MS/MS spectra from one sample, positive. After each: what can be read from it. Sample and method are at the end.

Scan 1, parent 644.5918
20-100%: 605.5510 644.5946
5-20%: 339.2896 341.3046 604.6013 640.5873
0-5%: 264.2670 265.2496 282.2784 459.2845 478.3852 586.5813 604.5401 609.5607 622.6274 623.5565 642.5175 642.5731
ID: Best ion formula, uncertain: C40H79NNaO3+. Observed at 512 s.

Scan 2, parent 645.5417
20-100%: 605.5476 645.5410 [precursor]
5-20%: 339.2889 341.3047 [C21H41O3+] 604.6116 640.5831
0-5%: 369.3393 370.3544 459.2900 460.2829 478.3936 604.5255 623.5716
ID: C39H74NaO5+; most likely C39H74O5 as [M+Na]+. No structure assigned. Likely class: Glycerolipids. (p = 0.94). Observed at 512 s.

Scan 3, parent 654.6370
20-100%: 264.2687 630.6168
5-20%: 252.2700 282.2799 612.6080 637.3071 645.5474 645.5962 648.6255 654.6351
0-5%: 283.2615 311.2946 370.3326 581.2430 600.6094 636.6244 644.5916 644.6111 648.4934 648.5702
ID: Best ion formula, uncertain: C41H84NO4+. Some main peaks are unassigned, so the spectrum may be mixed. Observed at 512 s.

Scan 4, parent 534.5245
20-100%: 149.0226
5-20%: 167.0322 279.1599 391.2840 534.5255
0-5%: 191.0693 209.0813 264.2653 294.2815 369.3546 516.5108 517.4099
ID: Best ion formula, uncertain: C35H68NO2+. A better scan would help confirm this. Some main peaks are unassigned, so the spectrum may be mixed. Observed at 515 s.

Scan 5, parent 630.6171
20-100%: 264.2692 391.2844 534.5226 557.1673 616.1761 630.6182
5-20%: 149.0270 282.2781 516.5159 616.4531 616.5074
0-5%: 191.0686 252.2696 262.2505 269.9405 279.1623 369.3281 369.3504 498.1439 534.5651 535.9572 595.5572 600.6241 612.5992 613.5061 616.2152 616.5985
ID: Best ion formula, uncertain: C42H80NO2+. Observed at 515 s.

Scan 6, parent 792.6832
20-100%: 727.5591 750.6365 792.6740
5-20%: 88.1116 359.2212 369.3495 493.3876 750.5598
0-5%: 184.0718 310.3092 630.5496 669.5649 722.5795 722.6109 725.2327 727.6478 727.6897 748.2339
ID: Neutral losses: C3H6 to 750.6365. Fragments with one fitting formula: 88.1116 C5H14N+. No confident formula. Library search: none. Observed at 515 s.

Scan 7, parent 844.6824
20-100%: 184.0724 [C5H15NO4P+] 727.5612 [C42H80O7P+] 750.6379 [C42H89NO7P+] 792.6798 844.6754 [precursor]
5-20%: 493.3851 [C30H53O5+] 750.5561 786.5935 792.6172 827.6588
0-5%: 140.0674 185.0759 219.1707 243.0778 310.3080 351.1358 359.2198 369.3501 [C27H45+] 407.1951 495.4065 589.4124 603.5278 641.5475 645.4645 687.5618 704.6188 722.6017 750.5140 750.5984 750.6818 790.1663 792.5856 838.6733
ID: Tentatively the lipid PC 40:1 (C48H94NO8P, [M+H]+). A better scan would help confirm this. (p = 0.66). Observed at 516 s.

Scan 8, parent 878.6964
20-100%: 852.6857 [C50H95NO7P+] 878.6979 [precursor]
5-20%: 184.0726 [C5H15NO4P+] 793.6296 [C51H86O4P+]
0-5%: 579.5289 669.6352 727.5665 791.6387 792.6260 792.6896 844.6827 852.5399 875.9081
ID: Probably PC O-44:5, C52H96NO7P, as [M+H]+. (p = 0.83). Observed at 516 s.

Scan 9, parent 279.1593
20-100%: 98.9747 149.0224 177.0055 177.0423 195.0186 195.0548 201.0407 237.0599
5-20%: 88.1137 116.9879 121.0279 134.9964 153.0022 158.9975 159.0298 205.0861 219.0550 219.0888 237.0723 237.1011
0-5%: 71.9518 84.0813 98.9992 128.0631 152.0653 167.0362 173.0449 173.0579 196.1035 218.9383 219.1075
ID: C16H23O4+; most likely C16H22O4 as [M+H]+. No structure assigned. Some main peaks are unassigned, so the spectrum may be mixed. Observed at 517 s.

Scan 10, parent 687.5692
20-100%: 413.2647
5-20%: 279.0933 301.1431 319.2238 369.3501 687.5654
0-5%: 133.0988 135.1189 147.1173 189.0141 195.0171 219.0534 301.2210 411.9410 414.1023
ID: Best ion formula, uncertain: C47H75O3+. A better scan would help confirm this. Some main peaks are unassigned, so the spectrum may be mixed. Observed at 517 s.

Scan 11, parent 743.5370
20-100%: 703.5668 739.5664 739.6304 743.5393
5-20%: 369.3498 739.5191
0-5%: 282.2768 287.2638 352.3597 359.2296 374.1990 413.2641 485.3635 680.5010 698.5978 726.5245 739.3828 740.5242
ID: Best ion formula, uncertain: C47H76KO4+. This ion alone may not settle the call. Observed at 518 s.

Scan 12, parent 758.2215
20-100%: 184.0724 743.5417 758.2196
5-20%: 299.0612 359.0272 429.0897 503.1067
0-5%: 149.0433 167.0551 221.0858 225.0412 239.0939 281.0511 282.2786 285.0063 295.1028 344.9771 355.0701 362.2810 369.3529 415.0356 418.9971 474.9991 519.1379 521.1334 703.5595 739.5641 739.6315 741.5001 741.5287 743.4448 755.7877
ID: Reads as siloxane background ion. (p = 0.95). Observed at 519 s.

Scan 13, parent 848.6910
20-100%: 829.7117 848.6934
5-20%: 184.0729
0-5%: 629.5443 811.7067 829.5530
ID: Best ion formula, uncertain: C49H95NNaO8+. This ion alone may not settle the call. Some main peaks are unassigned, so the spectrum may be mixed. Observed at 521 s.

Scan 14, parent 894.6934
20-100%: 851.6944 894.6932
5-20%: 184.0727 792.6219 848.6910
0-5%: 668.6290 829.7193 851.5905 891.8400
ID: Best ion formula, uncertain: C52H97NO8P+. Observed at 521 s.

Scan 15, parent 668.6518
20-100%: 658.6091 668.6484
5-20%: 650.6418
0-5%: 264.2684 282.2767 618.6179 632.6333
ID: Composition C42H86NO4+; not identified further. Some main peaks are unassigned, so the spectrum may be mixed. Observed at 525 s.

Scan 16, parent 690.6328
20-100%: 650.6432 [C42H84NO3+] 658.6103 [C41H81NNaO3+] 668.6525 690.6341 [precursor]
0-5%: 264.2678 282.2769 [C18H36NO+] 283.2645 297.2801 300.2879 [C18H38NO2+] 311.2973 318.3034 368.3946 369.3517 [C27H45+] 384.3464 412.3773 614.6198 616.1796 618.6212 [C41H80NO2+] 632.6299 632.6471 668.4877 668.5595
ID: Composition C42H85NNaO4+; not identified further. Likely class: Sphingolipids. This ion alone may not settle the call. (p = 0.95). Observed at 525 s.

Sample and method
Organism or sample type: Mus musculus
Run details: time: 10 months; treatment: maternal control diet plus BPA; material: plasma
Data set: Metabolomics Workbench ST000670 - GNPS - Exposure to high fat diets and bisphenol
